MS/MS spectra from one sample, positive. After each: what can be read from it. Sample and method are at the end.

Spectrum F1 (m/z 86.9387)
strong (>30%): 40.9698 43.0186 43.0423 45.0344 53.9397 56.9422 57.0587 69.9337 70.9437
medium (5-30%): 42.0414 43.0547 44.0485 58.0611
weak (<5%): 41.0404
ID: No annotation.

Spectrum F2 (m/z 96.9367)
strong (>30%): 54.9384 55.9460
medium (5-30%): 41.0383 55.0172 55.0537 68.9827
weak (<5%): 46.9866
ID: Unassigned.

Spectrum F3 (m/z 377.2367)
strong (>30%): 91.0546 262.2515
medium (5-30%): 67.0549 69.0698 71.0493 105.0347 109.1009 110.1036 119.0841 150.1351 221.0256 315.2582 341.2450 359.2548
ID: Fragments with one fitting formula: 109.1009 C8H13+, 91.0546 C7H7+, 69.0698 C5H9+, 67.0549 C5H7+. Possible markers: 91.0546 (benzyl or tropylium).

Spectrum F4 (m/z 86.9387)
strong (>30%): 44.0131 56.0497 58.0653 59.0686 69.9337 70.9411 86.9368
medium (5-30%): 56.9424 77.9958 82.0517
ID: Not annotated.

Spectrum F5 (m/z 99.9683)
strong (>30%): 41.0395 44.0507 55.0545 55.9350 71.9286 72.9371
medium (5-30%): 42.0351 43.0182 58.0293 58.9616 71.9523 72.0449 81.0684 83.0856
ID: Not annotated.

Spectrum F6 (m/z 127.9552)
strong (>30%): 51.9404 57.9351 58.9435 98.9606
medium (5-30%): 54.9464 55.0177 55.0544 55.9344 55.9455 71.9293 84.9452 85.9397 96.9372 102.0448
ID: Reads as inorganic or metal-containing ion. Estimated probability 0.80.

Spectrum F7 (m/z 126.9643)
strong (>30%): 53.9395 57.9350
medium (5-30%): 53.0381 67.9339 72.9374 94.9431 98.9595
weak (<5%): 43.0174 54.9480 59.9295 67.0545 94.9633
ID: Reads as inorganic or metal-containing ion. Estimated probability 0.80.

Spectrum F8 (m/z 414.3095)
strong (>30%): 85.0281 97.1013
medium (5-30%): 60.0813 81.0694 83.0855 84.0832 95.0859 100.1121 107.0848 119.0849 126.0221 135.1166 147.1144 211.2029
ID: Fragments with one fitting formula: 135.1166 C10H15+, 119.0849 C9H11+, 100.1121 C6H14N+, 97.1013 C7H13+, 95.0859 C7H11+, 85.0281 C4H5O2+, 83.0855 C6H11+, 81.0694 C6H9+, 60.0813 C3H10N+. Possible markers: 85.0281 (the acylcarnitine marker).

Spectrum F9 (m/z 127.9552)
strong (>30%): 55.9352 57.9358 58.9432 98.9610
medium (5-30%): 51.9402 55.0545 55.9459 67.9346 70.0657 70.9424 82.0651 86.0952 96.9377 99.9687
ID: Reads as inorganic or metal-containing ion. Estimated probability 0.80.

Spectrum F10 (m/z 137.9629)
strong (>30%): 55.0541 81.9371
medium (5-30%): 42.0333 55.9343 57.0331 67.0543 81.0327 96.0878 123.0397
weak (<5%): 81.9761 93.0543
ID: Reads as inorganic or metal-containing ion. This scan alone may not settle the call. Estimated probability 0.58.

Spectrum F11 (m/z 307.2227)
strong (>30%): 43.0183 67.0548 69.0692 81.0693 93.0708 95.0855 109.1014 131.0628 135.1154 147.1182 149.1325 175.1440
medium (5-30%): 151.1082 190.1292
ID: Fragments with one fitting formula: 149.1325 C11H17+, 109.1014 C8H13+, 95.0855 C7H11+, 93.0708 C7H9+, 81.0693 C6H9+, 69.0692 C5H9+, 67.0548 C5H7+, 43.0183 C2H3O+.

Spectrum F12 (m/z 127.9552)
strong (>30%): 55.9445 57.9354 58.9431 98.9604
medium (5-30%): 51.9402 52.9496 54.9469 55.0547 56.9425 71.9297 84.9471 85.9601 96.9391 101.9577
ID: Reads as inorganic or metal-containing ion. Estimated probability 0.80.

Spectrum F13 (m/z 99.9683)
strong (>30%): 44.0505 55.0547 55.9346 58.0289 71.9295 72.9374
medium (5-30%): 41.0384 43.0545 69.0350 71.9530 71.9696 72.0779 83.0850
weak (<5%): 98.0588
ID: No annotation.

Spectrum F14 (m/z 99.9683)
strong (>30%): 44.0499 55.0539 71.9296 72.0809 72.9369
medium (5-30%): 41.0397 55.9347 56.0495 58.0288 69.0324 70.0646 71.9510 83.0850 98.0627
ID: No annotation.

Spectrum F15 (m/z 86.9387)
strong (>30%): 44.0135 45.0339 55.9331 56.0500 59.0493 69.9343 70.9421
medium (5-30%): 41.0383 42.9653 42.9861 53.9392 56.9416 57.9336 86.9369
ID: Not annotated.

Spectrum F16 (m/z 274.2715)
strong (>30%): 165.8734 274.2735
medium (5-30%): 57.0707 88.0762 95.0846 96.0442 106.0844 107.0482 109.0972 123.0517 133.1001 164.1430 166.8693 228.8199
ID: Fragments with one fitting formula: 57.0707 C4H9+.

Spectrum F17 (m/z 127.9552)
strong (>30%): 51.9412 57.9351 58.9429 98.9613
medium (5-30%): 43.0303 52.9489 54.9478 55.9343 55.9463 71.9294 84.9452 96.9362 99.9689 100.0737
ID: Reads as inorganic or metal-containing ion. Estimated probability 0.80.

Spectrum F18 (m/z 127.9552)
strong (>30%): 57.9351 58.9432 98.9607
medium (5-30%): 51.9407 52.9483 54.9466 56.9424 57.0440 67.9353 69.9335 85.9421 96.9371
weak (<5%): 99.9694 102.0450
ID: Reads as inorganic or metal-containing ion. Estimated probability 0.80.

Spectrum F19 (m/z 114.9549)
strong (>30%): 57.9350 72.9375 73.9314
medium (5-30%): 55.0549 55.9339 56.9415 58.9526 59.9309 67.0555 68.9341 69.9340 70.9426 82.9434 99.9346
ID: Reads as inorganic or metal-containing ion. Estimated probability 0.80.

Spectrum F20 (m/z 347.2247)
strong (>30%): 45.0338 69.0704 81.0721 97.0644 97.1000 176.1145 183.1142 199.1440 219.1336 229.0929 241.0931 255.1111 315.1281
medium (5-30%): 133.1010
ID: Fragments with one fitting formula: 133.1010 C10H13+, 97.1000 C7H13+, 69.0704 C5H9+, 45.0338 C2H5O+.

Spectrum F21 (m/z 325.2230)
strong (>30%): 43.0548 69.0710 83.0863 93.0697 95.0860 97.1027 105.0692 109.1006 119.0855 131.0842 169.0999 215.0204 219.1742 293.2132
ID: Best ion formula, uncertain: C15H33O7+. This spectrum alone may not be enough to confirm it. Much of the strong signal is not assigned to this ion.

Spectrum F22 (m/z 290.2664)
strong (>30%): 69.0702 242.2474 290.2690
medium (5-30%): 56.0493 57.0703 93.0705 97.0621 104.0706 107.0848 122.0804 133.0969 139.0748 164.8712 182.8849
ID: Fragments with one fitting formula: 122.0804 C4H12NO3+, 69.0702 C5H9+, 57.0703 C4H9+, 56.0493 C3H6N+.

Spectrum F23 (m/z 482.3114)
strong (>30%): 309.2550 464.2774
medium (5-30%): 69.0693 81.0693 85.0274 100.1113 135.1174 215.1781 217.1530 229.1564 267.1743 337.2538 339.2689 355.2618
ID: Fragments with one fitting formula: 135.1174 C10H15+, 100.1113 C6H14N+, 81.0693 C6H9+, 69.0693 C5H9+.

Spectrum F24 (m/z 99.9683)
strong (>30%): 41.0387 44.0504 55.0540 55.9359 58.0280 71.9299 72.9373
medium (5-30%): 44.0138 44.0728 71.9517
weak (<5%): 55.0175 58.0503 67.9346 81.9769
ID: Not annotated.

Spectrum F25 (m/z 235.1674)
strong (>30%): 57.0706 [C4H9+] 179.1065 [C11H15O2+ loss of C4H8] 235.1693 [precursor]
medium (5-30%): 69.0689 [C5H9+] 79.0536 [C6H7+] 91.0542 [C7H7+] 105.0709 [C8H9+] 110.9746 119.0498 [C8H7O+] 121.1000 [C9H13+] 123.0426 135.0823 143.8599 165.0518
ID: Best ion formula, uncertain: C15H23O2+. This spectrum alone may not be enough to confirm it. Estimated probability 0.72.

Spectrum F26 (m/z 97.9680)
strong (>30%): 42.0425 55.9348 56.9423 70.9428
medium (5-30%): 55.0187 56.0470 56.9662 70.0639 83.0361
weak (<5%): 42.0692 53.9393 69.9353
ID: Reads as inorganic or metal-containing ion. Estimated probability 0.80.

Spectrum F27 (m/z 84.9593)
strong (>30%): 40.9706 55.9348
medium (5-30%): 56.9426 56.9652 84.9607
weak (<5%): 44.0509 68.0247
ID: Reads as inorganic or metal-containing ion. Estimated probability 0.80.

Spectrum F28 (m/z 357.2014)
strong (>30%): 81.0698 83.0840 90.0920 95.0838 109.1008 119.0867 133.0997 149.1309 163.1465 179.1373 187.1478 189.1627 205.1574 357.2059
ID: Fragments with one fitting formula: 109.1008 C8H13+, 90.0920 C4H12NO+, 81.0698 C6H9+.

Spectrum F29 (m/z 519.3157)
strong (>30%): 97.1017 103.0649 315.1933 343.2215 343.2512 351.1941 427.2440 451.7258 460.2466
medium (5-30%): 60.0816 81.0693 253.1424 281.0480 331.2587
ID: Fragments with one fitting formula: 97.1017 C7H13+, 81.0693 C6H9+, 60.0816 C3H10N+.

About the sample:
Organism: Homo sapiens
Mass spectrometer: 6545 Q-TOF LC/MS
Dataset: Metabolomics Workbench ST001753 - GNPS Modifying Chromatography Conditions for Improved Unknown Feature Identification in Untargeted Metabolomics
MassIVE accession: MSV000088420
